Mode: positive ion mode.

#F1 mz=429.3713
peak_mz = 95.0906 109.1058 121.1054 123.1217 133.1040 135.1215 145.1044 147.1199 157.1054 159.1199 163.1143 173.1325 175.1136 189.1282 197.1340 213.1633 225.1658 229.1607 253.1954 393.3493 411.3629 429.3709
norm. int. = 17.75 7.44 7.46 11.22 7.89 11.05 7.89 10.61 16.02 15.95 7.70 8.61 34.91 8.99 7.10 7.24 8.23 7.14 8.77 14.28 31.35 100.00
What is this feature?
Precursor loses H2O to 411.3629. RT = 8.6 min

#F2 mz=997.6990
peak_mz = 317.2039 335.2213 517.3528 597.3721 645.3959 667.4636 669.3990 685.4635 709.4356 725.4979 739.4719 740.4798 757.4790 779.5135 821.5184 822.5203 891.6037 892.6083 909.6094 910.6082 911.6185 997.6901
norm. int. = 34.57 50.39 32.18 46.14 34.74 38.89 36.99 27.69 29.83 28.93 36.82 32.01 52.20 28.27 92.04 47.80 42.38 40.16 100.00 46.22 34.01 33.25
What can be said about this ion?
Ion formula probably C61H99NaO7P+. Another ion of the same compound would help confirm this. RT = 9.1 min

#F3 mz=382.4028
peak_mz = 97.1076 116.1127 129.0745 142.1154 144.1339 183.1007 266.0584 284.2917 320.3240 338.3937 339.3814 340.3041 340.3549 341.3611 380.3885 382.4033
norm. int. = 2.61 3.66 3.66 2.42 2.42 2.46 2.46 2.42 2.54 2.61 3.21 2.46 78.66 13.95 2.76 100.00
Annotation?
Ion formula probably C25H52NO+. This scan alone may not settle the call. RT = 9.3 min

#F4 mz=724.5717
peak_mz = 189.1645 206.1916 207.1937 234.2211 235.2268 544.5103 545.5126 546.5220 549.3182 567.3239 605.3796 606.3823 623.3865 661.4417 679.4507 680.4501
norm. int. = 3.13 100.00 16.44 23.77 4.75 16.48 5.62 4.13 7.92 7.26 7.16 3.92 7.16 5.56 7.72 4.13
annotation = - [C14H24N+] - - - [C36H66NO2+ (C6H12O6 lost)] - - - - - - - - - -
Best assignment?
A weak lead: HexCer 36:3;O2, C42H77NO8, [M+H]+. RT = 9.2 min

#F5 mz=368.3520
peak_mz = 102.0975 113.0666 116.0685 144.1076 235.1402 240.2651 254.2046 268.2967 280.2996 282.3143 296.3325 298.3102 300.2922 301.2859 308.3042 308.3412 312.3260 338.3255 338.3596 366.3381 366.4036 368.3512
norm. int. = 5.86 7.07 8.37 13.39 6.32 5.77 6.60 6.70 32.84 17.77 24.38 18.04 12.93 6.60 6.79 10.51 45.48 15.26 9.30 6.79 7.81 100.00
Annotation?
Precursor loses C5H8 to 300.2922. Tentative formulas, best first: C23H46NO2+ (score 0.56, explains 40%). If right, neutral C23H45NO2, [M+H]+. Under C23H46NO2+: main product ions: 312.3260 C20H42NO+, 300.2922 C18H38NO2+, 298.3102 C19H40NO+, 296.3325 C20H42N+, 280.2996 C19H38N+. RT = 8.7 min

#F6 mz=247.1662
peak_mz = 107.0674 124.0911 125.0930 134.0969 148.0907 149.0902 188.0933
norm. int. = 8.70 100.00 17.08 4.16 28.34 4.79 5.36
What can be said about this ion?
Composition C12H19N6+; not identified further. This scan alone may not settle the call. Some main peaks are unassigned, so the spectrum may be mixed. RT = 8.6 min

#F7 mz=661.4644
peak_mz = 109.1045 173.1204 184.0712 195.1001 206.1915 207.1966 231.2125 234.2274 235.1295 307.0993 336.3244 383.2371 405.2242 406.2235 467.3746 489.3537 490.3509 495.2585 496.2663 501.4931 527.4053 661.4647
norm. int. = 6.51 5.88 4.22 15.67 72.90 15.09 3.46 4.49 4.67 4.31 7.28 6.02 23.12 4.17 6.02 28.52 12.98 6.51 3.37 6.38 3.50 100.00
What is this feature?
Ion formula probably C37H66NaO8+. RT = 8.9 min

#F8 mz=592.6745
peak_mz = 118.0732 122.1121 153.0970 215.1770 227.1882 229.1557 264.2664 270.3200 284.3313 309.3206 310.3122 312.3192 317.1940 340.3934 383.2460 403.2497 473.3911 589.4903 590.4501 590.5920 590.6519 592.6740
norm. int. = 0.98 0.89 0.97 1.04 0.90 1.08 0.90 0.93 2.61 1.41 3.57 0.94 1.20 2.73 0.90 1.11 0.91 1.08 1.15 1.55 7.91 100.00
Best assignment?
Composition C41H86N+; not identified further. This scan alone may not settle the call. RT = 8.6 min

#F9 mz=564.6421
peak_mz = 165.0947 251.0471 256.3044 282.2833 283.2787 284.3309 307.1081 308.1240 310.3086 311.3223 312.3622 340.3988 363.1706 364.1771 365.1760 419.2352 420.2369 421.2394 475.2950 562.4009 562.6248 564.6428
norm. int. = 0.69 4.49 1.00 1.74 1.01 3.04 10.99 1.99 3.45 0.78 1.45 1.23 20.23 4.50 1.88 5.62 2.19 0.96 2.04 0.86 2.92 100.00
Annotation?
Ion formula probably C39H82N+. This scan alone may not settle the call. RT = 8.9 min

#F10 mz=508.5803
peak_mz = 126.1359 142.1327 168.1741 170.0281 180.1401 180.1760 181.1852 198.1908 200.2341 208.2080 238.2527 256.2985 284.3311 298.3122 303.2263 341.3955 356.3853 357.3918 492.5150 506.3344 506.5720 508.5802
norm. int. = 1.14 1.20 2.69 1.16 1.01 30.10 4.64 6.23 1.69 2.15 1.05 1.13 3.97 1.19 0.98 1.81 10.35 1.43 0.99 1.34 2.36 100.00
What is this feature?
Ion formula probably C35H74N+. This scan alone may not settle the call. RT = 9.3 min

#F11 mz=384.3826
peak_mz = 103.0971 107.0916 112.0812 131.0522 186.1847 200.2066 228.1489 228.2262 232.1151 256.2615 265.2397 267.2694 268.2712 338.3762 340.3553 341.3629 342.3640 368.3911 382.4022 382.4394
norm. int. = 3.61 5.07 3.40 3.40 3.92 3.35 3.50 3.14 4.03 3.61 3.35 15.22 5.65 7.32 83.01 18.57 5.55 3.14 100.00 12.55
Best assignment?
Composition C24H50NO2+; not identified further. This scan alone may not settle the call. RT = 9.3 min

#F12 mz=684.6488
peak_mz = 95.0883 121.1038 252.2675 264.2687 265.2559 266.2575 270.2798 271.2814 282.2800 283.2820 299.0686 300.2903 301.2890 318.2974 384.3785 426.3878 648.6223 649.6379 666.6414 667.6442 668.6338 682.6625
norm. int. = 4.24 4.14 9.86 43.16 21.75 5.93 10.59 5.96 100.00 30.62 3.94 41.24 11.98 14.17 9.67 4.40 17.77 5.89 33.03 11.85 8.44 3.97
annotation = - - - [C18H34N+] - - [C17H36NO+] - [C18H36NO+] - - [C18H38NO2+] [C22H37+] - - - - - [C42H84NO4+ (H2O lost)] - - -
Annotation?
A weak lead: Cer 42:0;O4, C42H85NO5, [M+H]+. RT = 9.2 min

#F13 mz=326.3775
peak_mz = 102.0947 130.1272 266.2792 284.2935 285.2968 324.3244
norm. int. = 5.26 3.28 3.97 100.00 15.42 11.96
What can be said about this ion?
Ion formula probably C22H48N+. This scan alone may not settle the call. RT = 8.5 min

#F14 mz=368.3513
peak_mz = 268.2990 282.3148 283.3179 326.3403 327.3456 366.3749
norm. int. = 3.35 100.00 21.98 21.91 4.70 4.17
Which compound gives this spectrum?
Ion formula probably C23H46NO2+. This scan alone may not settle the call. RT = 9.1 min

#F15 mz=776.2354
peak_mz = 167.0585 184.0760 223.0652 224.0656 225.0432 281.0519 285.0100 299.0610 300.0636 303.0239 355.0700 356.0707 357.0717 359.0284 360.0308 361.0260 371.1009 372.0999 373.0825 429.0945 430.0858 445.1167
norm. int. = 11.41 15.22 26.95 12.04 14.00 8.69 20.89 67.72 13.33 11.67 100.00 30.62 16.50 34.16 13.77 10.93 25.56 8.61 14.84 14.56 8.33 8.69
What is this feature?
Reads as siloxane background ion. RT = 9.0 min

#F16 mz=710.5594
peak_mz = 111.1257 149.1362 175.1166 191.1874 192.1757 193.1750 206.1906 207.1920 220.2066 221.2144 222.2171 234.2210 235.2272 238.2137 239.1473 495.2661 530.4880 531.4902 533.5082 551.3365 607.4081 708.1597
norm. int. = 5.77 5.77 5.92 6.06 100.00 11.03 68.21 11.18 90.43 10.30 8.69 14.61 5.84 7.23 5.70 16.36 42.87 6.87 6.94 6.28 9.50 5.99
annotation = - - - - [C13H22N+] - [C14H24N+] - [C15H26N+] - - - - - - - [C39H62+•] - [C39H65+ (C2H11NO8 lost)] - - -
Best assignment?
A weak lead: HexCer 35:3;O2, C41H75NO8, [M+H]+. This scan alone may not settle the call. RT = 9.0 min

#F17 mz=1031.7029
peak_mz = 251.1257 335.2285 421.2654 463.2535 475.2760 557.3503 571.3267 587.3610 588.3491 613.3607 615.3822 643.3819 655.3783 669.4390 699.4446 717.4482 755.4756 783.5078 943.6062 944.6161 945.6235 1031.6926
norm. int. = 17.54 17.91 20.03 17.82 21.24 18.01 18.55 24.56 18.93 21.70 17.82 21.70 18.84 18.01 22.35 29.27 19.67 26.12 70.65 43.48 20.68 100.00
annotation = [C12H20NaO4+] - - - - - - - - - - - - - - - - [C48H73NaO5P+] - - - -
What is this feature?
Ion formula probably C61H101NaO9P+. Another ion of the same compound would help confirm this. RT = 8.8 min

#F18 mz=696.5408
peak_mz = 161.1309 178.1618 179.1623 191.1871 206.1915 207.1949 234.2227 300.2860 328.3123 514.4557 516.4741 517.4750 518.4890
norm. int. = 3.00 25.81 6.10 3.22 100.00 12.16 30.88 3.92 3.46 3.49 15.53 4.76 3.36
annotation = - - - - [C14H24N+] - [C16H28N+] - - - - - -
Annotation?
A weak lead: HexCer 34:3;O2, C40H73NO8, [M+H]+. RT = 8.7 min

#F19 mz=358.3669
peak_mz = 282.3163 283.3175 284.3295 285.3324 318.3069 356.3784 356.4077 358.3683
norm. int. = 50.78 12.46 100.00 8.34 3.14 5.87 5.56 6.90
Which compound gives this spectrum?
Composition C22H48NO2+; not identified further. This scan alone may not settle the call. RT = 9.1 min

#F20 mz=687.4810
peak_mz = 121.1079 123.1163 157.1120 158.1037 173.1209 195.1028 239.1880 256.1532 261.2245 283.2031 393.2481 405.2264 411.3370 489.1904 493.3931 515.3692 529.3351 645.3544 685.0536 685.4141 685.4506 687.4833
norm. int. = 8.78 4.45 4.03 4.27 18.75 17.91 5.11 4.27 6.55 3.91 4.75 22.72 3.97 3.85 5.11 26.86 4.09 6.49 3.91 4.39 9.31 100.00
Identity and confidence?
Composition C39H68NaO8+; not identified further. This scan alone may not settle the call. RT = 9.0 min

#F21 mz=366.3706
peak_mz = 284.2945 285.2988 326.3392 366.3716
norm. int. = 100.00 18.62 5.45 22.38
annotation = [C18H38NO+ (C6H10 lost)] - - [C24H48NO+ (precursor)]
Annotation?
[M+H]+ of C24H47NO; probably N-cyclohexyloctadecanamide, CCCCCCCCCCCCCCCCCC(=O)NC1CCCCC1 or a near isomer. This scan alone may not settle the call. RT = 8.8 min.
Possible structures for C24H47NO [M+H]+ (probability): N-cyclohexyloctadecanamide, CCCCCCCCCCCCCCCCCC(=O)NC1CCCCC1: 0.73; none of these: 0.27

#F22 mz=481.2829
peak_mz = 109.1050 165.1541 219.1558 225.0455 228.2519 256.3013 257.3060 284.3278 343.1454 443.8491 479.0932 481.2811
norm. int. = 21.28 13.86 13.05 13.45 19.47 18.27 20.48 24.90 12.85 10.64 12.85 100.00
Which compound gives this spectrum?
Composition C28H43NaO3P+; not identified further. Another ion of the same compound would help confirm this. RT = 8.5 min

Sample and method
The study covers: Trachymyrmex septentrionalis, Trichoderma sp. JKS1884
Mass spectrometer: maXis
Material: ants
Extract: dichloromethane:methanol 2:1
Time: day 2
Treatment: PBS control
Data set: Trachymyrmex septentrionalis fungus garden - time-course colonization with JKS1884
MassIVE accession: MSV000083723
